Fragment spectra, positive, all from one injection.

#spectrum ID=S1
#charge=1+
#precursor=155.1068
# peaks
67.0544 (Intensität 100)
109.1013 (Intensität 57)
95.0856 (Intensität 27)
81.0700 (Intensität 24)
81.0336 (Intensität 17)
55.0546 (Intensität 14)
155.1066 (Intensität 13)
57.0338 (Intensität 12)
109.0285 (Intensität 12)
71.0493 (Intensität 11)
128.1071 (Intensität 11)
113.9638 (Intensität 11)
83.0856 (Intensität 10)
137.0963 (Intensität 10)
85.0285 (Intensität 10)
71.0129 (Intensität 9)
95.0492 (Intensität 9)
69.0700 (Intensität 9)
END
Likely formula C9H14O2 ([M+H]+, ion C9H15O2+). Retention time: 3 s.
Peaks: 55.0546 C4H7+; 57.0338 C3H5O+ (C6H10O lost); 67.0544 C5H7+ (C4H8O2 lost); 69.0700 C5H9+ (C4H6O2 lost); 71.0129 C3H3O2+ (C6H12 lost); 71.0493 C4H7O+ (C5H8O lost); 81.0336 C5H5O+ (C4H10O lost); 81.0700 C6H9+ (C3H6O2 lost); 83.0856 C6H11+ (C3H4O2 lost); 85.0285 C4H5O2+ (C5H10 lost); 95.0492 C6H7O+ (C3H8O lost); 95.0856 C7H11+ (C2H4O2 lost); 109.1013 C8H13+ (CH2O2 lost); 137.0963 C9H13O+ (H2O lost); 155.1066 precursor

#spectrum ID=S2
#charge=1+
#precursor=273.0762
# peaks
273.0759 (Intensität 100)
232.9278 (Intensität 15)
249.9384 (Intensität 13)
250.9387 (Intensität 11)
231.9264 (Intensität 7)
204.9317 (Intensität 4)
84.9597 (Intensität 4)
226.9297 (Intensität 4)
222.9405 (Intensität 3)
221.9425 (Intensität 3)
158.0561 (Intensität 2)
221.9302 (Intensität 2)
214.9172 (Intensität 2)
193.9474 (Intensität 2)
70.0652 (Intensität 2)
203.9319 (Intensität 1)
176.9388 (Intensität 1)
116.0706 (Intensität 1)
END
Fragments with one fitting formula: 116.0706 C5H10NO2+, 70.0652 C4H8N+. No formula scored well. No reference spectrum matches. Retention time: 14 s.

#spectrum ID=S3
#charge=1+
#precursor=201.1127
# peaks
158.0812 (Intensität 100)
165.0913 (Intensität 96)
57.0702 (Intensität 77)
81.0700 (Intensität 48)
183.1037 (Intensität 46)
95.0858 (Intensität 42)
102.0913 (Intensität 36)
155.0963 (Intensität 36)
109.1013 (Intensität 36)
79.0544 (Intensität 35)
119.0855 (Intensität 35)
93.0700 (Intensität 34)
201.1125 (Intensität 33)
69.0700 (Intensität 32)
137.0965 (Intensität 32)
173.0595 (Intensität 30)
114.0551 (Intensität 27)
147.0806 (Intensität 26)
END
Likely formula C10H16O4 ([M+H]+, ion C10H17O4+). Retention time: 11 s.
Peaks: 57.0702 C4H9+; 69.0700 C5H9+; 79.0544 C6H7+; 81.0700 C6H9+; 93.0700 C7H9+; 95.0858 C7H11+; 109.1013 C8H13+ (C2H4O4 lost); 119.0855 C9H11+ (CH6O4 lost); 137.0965 C9H13O+ (CH2O2 + H2O lost); 147.0806 C10H11O+ (3 H2O lost); 165.0913 C10H13O2+ (2 H2O lost); 201.1125 precursor

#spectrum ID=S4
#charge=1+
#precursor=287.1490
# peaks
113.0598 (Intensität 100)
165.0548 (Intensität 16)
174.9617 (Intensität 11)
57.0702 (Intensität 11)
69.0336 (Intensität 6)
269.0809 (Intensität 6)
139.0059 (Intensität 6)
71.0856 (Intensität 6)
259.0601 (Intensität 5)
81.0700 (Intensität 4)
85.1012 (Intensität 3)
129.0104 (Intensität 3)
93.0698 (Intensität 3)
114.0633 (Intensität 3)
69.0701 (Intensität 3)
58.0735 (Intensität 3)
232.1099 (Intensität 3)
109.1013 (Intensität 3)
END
Tentatively C=C(C)C(=O)OCCOCCOCCOC(=O)C(=C)C (C14H22O6, [M+H]+). Retention time: 9 s.
Possible structures for C14H22O6 [M+H]+ (probability): 0.56 C=C(C)C(=O)OCCOCCOCCOC(=O)C(=C)C; 0.44 other
Peaks: 57.0702 C4H9+; 69.0336 C4H5O+; 71.0856 C5H11+; 113.0598 C6H9O2+

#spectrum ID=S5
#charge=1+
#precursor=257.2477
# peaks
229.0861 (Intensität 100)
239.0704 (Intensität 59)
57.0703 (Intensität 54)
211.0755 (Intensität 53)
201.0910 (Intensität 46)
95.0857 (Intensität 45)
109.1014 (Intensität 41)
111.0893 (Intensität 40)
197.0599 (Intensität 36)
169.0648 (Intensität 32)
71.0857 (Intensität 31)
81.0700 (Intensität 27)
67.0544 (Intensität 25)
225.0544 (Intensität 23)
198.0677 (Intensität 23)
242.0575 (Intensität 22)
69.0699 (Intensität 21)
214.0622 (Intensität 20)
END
Ion formula probably C16H33O2+. This scan alone may not settle the call. Retention time: 13 s.

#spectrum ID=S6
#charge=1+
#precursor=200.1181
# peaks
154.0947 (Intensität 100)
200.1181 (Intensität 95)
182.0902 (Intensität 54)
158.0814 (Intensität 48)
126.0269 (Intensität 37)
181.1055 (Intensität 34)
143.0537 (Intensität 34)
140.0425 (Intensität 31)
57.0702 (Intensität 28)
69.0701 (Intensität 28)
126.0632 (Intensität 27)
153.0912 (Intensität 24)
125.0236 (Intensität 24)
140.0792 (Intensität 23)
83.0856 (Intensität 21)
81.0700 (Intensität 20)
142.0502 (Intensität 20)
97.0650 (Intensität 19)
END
Fragments with one fitting formula: 57.0702 C4H9+. No formula scored well. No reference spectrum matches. Retention time: 8 s.

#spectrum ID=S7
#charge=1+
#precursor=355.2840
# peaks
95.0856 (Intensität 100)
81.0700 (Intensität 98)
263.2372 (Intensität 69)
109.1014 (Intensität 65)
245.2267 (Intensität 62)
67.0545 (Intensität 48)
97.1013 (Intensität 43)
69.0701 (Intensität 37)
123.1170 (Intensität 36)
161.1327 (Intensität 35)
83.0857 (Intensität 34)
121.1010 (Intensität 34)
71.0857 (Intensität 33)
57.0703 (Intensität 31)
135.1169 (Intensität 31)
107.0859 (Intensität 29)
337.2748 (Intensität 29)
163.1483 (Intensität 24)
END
Likely formula C21H38O4 ([M+H]+, ion C21H39O4+). Retention time: 10 s.
Peaks: 57.0703 C4H9+; 67.0545 C5H7+; 69.0701 C5H9+; 71.0857 C5H11+; 81.0700 C6H9+; 83.0857 C6H11+; 95.0856 C7H11+; 97.1013 C7H13+; 107.0859 C8H11+; 109.1014 C8H13+; 123.1170 C9H15+; 135.1169 C10H15+; 161.1327 C12H17+; 163.1483 C12H19+; 245.2267 C18H29+; 263.2372 C18H31O+ (C3H8O3 lost); 337.2748 C21H37O3+ (H2O lost)

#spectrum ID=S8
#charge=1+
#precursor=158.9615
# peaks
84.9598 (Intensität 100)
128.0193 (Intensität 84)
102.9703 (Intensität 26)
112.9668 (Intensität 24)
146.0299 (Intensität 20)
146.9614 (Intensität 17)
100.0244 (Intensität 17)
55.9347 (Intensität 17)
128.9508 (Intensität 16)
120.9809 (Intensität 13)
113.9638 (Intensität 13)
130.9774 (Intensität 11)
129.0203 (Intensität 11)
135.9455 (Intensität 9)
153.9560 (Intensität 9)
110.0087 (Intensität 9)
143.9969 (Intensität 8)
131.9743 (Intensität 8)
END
Reads as inorganic or metal-containing ion. Retention time: 14 s.

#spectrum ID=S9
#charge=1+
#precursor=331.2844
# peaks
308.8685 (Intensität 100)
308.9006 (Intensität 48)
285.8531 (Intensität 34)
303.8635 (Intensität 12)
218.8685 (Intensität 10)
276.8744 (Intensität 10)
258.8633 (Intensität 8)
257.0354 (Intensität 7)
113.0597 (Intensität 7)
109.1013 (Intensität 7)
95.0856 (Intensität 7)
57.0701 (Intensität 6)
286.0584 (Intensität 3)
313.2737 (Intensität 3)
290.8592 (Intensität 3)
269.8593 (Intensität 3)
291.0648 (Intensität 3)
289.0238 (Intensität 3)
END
The ion is C19H39O4+. This scan alone may not settle the call. Some main peaks are unassigned, so the spectrum may be mixed. Retention time: 13 s.

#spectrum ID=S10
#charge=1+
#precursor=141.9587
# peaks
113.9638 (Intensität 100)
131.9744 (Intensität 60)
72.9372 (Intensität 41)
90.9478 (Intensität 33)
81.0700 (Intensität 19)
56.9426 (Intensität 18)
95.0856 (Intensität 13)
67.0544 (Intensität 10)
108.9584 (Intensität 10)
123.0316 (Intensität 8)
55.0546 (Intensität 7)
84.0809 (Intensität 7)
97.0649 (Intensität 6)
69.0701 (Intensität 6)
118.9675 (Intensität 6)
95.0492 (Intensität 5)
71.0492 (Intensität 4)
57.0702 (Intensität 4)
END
Reads as inorganic or metal-containing ion. Retention time: 9 s.

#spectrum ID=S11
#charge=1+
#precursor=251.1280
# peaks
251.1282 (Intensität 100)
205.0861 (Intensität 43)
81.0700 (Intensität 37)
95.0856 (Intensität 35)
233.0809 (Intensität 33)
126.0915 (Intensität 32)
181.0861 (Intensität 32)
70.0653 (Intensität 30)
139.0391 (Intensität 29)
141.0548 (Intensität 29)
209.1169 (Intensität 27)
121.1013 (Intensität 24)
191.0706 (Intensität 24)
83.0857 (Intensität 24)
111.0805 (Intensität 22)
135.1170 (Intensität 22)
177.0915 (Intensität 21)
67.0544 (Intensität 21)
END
Losses from the precursor: C2H2O to 209.1169, C2H6O to 205.0861. Fragments with one fitting formula: 141.0548 C7H9O3+, 139.0391 C7H7O3+, 135.1170 C10H15+, 126.0915 C7H12NO+, 111.0805 C7H11O+, 95.0856 C7H11+, 83.0857 C6H11+, 81.0700 C6H9+, 70.0653 C4H8N+, 67.0544 C5H7+. Commonly read as 70.0653 (proline immonium), though other structures fit. No formula scored well. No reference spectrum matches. Retention time: 8 s.

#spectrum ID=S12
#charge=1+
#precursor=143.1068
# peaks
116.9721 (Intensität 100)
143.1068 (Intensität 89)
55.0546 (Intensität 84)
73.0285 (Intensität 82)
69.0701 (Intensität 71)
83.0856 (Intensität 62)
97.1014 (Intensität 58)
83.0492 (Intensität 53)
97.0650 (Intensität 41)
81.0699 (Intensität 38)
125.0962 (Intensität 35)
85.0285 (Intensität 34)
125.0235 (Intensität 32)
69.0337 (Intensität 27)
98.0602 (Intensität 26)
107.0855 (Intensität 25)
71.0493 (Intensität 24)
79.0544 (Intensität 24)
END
Losses from the precursor: H2O to 125.0962, CH2O2 to 97.1014, C2H6O to 97.0650, C2H4O2 to 83.0856. Fragments with one fitting formula: 125.0962 C8H13O+, 98.0602 C5H8NO+, 97.1014 C7H13+, 97.0650 C6H9O+, 85.0285 C4H5O2+, 83.0856 C6H11+, 83.0492 C5H7O+, 81.0699 C6H9+, 73.0285 C3H5O2+, 71.0493 C4H7O+, 69.0701 C5H9+, 69.0337 C4H5O+, 55.0546 C4H7+. No formula scored well. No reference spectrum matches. Retention time: 7 s.

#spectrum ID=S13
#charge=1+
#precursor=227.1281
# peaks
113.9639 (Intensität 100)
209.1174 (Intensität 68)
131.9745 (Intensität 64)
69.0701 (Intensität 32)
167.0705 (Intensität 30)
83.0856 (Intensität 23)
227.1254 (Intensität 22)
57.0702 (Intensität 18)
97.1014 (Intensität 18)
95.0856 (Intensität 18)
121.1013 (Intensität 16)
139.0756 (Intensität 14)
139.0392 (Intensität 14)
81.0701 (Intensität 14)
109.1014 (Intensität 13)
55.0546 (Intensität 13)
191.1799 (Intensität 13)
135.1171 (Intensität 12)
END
Likely formula C12H18O4 ([M+H]+, ion C12H19O4+). Retention time: 9 s.
Peaks: 55.0546 C4H7+; 57.0702 C4H9+; 69.0701 C5H9+; 81.0701 C6H9+; 83.0856 C6H11+; 95.0856 C7H11+; 97.1014 C7H13+; 109.1014 C8H13+; 135.1171 C10H15+ (C2H4O4 lost); 139.0392 C7H7O3+ (C5H12O lost); 139.0756 C8H11O2+ (C4H8O2 lost); 167.0705 C9H11O3+ (C3H8O lost); 209.1174 C12H17O3+ (H2O lost); 227.1254 precursor

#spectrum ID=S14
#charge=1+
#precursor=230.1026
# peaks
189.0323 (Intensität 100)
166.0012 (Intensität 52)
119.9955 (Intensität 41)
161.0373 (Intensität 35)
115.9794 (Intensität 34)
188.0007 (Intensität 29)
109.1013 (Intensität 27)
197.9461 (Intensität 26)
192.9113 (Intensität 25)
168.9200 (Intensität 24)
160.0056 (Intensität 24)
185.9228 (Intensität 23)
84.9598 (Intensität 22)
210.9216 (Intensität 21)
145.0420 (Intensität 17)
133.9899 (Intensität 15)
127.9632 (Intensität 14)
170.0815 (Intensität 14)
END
The ion is C10H16NO5+. This scan alone may not settle the call. Some main peaks are unassigned, so the spectrum may be mixed. Retention time: 13 s.

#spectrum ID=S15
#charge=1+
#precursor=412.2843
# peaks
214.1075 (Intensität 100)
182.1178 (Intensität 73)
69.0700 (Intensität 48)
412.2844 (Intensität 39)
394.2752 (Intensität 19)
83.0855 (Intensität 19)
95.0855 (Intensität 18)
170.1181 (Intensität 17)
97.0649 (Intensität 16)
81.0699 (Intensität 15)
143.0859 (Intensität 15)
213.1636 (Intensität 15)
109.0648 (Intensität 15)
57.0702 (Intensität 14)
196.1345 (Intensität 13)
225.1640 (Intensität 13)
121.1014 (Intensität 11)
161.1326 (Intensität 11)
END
The ion is C26H38NO3+. Likely class: Prenol lipids. Retention time: 11 s.
Peaks: 57.0702 C4H9+; 69.0700 C5H9+; 81.0699 C6H9+; 83.0855 C6H11+; 95.0855 C7H11+; 97.0649 C6H9O+; 109.0648 C7H9O+; 143.0859 C11H11+; 161.1326 C12H17+; 170.1181 C9H16NO2+; 182.1178 C10H16NO2+; 213.1636 C16H21+; 225.1640 C17H21+; 394.2752 C26H36NO2+ (H2O lost); 412.2844 precursor

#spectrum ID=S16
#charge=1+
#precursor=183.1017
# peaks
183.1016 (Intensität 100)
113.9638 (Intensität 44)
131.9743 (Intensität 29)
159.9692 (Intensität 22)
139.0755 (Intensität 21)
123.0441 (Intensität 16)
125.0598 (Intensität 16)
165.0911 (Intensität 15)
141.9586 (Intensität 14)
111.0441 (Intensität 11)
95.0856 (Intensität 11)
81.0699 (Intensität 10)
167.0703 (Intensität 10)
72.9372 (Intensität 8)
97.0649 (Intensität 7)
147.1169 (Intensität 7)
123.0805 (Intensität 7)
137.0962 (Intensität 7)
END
Likely formula C10H14O3 ([M+H]+, ion C10H15O3+). Retention time: 4 s.
Possible structures for C10H14O3 [M+H]+ (probability): 0.10 Ramulosin, CC1CC2CCCC(O)=C2C(=O)O1; 0.90 other
Peaks: 81.0699 C6H9+; 95.0856 C7H11+ (C3H4O3 lost); 97.0649 C6H9O+ (C4H6O2 lost); 111.0441 C6H7O2+ (C4H8O lost); 123.0441 C7H7O2+ (C3H8O lost); 123.0805 C8H11O+ (C2H4O2 lost); 125.0598 C7H9O2+ (C3H6O lost); 137.0962 C9H13O+ (CH2O2 lost); 139.0755 C8H11O2+ (C2H4O lost); 165.0911 C10H13O2+ (H2O lost); 167.0703 C9H11O3+ (CH4 lost); 183.1016 precursor

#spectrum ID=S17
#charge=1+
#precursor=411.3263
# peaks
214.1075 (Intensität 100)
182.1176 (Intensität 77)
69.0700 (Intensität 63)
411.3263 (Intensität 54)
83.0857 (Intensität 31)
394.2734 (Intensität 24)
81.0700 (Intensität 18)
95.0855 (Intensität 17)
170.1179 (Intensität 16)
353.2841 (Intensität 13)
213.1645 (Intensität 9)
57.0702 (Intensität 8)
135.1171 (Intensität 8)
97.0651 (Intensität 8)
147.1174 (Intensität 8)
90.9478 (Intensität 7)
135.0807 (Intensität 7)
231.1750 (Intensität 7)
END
The ion is C28H43O2+. This scan alone may not settle the call. Some main peaks are unassigned, so the spectrum may be mixed. Retention time: 13 s.

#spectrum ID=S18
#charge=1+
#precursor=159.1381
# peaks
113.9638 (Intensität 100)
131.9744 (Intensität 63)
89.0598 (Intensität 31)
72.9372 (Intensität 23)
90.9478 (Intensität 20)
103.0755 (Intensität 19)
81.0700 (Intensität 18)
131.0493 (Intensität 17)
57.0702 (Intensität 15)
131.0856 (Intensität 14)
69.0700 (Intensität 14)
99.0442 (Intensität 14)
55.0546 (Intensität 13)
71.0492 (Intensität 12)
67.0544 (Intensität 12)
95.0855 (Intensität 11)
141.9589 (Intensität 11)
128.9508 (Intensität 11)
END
Likely formula C9H18O2 ([M+H]+, ion C9H19O2+). Some main peaks are unassigned, so the spectrum may be mixed. Retention time: 10 s.

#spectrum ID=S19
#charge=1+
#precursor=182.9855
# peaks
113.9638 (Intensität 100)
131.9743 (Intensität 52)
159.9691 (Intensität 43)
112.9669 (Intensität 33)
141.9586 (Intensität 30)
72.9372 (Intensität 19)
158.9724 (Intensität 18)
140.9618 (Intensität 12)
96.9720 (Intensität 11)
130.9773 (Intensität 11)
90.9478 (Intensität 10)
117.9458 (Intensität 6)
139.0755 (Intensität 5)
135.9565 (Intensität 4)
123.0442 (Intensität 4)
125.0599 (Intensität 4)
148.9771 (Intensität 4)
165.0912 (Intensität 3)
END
Reads as inorganic or metal-containing ion. Retention time: 14 s.

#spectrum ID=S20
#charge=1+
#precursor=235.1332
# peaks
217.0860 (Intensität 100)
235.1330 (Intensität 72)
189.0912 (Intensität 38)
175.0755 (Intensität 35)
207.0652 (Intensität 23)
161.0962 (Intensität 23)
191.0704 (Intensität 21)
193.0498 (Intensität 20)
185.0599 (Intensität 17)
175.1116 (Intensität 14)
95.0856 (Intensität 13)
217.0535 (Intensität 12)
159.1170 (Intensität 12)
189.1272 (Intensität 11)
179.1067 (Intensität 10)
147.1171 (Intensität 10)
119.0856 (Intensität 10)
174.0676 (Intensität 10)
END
The ion is C14H19O3+. Retention time: 12 s.
Possible structures for C14H18O3 [M+H]+ (probability): 0.10 Phomenin B, CC=C(C)C=C(C)c1cc(OC)c(C)c(=O)o1; 0.07 CC=C(C)C=C(C)c1oc(=O)cc(OC)c1C; 0.83 other
Peaks: 95.0856 C7H11+; 119.0856 C9H11+; 147.1171 C11H15+ (C3H4O3 lost); 159.1170 C12H15+ (C2H4O3 lost); 161.0962 C11H13O+ (C3H6O2 lost); 175.0755 C11H11O2+ (C3H8O lost); 175.1116 C12H15O+ (C2H4O2 lost); 179.1067 C11H15O2+ (C3H4O lost); 189.0912 C12H13O2+ (C2H6O lost); 189.1272 C13H17O+ (CH2O2 lost); 191.0704 C11H11O3+ (C3H8 lost); 235.1330 precursor

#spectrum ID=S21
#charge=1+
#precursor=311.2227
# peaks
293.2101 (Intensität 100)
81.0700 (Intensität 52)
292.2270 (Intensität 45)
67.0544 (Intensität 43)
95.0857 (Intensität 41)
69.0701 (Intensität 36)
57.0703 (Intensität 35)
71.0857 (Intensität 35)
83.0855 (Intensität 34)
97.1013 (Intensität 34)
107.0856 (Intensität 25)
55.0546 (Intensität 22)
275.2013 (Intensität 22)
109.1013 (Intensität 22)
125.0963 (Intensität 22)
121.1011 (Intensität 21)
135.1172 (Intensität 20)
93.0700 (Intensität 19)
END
The ion is C18H31O4+. Retention time: 9 s.
Peaks: 55.0546 C4H7+; 57.0703 C4H9+; 67.0544 C5H7+; 69.0701 C5H9+; 71.0857 C5H11+; 81.0700 C6H9+; 83.0855 C6H11+; 93.0700 C7H9+; 95.0857 C7H11+; 97.1013 C7H13+; 107.0856 C8H11+; 109.1013 C8H13+; 125.0963 C8H13O+; 135.1172 C10H15+; 275.2013 C18H27O2+ (2 H2O lost)

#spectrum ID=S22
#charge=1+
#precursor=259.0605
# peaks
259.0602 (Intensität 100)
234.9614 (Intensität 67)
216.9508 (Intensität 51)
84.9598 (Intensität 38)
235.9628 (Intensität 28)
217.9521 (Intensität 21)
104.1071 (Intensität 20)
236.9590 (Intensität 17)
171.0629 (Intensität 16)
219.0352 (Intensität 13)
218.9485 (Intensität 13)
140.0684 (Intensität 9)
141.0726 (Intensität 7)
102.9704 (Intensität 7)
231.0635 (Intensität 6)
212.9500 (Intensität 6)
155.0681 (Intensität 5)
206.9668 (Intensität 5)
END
The ion is C14H11O5+. This scan alone may not settle the call. Some main peaks are unassigned, so the spectrum may be mixed. Retention time: 14 s.

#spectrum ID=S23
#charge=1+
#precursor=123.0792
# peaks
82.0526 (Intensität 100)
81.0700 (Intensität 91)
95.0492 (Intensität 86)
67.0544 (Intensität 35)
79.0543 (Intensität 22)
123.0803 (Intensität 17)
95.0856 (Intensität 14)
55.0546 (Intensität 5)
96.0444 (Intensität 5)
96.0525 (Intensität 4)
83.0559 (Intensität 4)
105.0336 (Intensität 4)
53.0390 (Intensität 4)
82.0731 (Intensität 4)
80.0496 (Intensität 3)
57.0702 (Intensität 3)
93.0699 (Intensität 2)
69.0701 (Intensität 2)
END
The ion is C8H11O+. Retention time: 5 s.
Peaks: 55.0546 C4H7+ (C4H4O lost); 67.0544 C5H7+ (C3H4O lost); 79.0543 C6H7+ (C2H4O lost); 81.0700 C6H9+ (C2H2O lost); 95.0492 C6H7O+ (C2H4 lost); 95.0856 C7H11+ (CO lost); 123.0803 precursor

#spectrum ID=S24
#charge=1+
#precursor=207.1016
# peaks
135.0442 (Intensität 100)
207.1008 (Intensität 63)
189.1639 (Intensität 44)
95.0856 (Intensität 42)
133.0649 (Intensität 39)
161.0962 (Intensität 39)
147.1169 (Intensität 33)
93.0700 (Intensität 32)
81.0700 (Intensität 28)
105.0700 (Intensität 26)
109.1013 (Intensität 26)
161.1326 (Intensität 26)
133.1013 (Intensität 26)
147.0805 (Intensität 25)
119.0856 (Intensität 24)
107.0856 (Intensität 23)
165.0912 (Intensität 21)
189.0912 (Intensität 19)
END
Losses from the precursor: C2H2O to 165.0912, CH2O2 to 161.0962, C2H4O2 to 147.0805, C2H2O3 to 133.1013. Fragments with one fitting formula: 165.0912 C10H13O2+, 147.1169 C11H15+, 133.1013 C10H13+, 119.0856 C9H11+, 109.1013 C8H13+, 107.0856 C8H11+, 105.0700 C8H9+, 95.0856 C7H11+, 93.0700 C7H9+, 81.0700 C6H9+. No formula scored well. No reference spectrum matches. Retention time: 10 s.

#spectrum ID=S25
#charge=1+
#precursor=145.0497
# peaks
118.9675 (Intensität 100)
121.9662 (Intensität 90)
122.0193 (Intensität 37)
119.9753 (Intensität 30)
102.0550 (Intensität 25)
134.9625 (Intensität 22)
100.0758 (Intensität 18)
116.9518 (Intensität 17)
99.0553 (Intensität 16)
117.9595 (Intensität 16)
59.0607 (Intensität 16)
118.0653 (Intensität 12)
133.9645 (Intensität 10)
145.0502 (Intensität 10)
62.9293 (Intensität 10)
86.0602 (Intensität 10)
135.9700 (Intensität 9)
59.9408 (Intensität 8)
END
The ion is C6H9O4+. This scan alone may not settle the call. Some main peaks are unassigned, so the spectrum may be mixed. Retention time: 12 s.

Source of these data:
Source: Alternaria
MS platform: Q Exactive
Preparation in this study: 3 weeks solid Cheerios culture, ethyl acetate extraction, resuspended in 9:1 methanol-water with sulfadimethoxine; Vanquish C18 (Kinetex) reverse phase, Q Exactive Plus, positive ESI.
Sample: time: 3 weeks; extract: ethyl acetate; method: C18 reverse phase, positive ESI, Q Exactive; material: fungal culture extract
Study: Chemical and Genetic Fungal Diversity
